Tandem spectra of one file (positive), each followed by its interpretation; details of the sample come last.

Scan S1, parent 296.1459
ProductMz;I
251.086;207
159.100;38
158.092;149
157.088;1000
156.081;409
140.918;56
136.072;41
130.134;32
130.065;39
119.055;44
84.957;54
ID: Mass differences fit C2H7N to 251.086. The ion is C14H22N3O2S+. Class: Indoles and derivatives. This scan alone may not settle the call. (p = 0.91). It comes off at 1.7 min.

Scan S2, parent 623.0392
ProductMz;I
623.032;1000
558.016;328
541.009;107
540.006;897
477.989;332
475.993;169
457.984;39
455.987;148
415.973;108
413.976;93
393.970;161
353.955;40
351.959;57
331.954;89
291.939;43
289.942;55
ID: Likely inorganic or metal-containing ion. This scan alone may not settle the call. (p = 0.73). It comes off at 1.7 min.

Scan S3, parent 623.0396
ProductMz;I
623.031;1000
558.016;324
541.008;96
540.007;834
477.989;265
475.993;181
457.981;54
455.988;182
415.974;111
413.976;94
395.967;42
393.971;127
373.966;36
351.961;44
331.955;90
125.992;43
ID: Likely inorganic or metal-containing ion. This scan alone may not settle the call. (p = 0.73). It comes off at 2.2 min.

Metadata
Organism: Homo sapiens
MS platform: maXis
Study design: Untargeted metabolomics of human fecal samples from people with inflammatory bowel disease (Crohn's disease, ulcerative colitis) and healthy people, to relate metabolite profiles to disease group and severity. Runs include extraction blanks, no-injection blanks and standard mixes.
Preparation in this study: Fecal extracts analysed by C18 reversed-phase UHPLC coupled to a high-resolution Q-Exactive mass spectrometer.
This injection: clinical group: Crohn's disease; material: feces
Data set: IBD Severity Part 2 Human Samples
Tags: Human, IBD, Fecal, Serum
